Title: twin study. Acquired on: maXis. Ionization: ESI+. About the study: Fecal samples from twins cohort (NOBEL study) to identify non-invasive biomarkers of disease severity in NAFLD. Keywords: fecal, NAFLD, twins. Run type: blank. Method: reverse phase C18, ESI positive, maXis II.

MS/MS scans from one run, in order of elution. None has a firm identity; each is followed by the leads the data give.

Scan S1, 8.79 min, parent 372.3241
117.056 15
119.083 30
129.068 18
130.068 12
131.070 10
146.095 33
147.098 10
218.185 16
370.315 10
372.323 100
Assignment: Unknown.

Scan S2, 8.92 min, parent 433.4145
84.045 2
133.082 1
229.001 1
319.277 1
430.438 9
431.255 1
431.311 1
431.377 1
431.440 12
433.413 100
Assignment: No annotation.

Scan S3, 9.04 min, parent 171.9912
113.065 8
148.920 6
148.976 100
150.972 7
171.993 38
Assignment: Likely inorganic or metal-containing ion. (p = 0.80)

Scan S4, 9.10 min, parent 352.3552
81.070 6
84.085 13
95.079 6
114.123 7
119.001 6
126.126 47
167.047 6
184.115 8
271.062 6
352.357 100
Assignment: No confident match or formula.

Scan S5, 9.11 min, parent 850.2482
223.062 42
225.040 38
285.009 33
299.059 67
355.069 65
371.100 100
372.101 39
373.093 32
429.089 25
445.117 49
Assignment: Likely siloxane background ion. (p = 0.95)

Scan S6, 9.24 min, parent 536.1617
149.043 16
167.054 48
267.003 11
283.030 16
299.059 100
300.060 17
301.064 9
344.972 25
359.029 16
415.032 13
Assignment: Likely siloxane background ion. (p = 0.95)

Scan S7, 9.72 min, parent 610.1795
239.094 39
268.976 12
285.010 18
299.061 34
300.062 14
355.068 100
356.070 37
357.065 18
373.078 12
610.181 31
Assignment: Likely siloxane background ion. (p = 0.95)

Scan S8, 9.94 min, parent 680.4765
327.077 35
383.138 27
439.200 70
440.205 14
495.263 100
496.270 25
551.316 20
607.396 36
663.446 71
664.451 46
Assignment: Ion formula probably C42H67NO4P+. Likely class: Organic phosphoric acids and derivatives. (p = 0.83).
Annotated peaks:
  m/z 383.138 C22H24O4P+
  m/z 439.200 C26H32O4P+
  m/z 495.263 C30H40O4P+
  m/z 496.270 C30H41O4P+•

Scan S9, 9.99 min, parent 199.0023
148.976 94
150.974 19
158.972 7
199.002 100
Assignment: Likely inorganic or metal-containing ion. (p = 0.80)
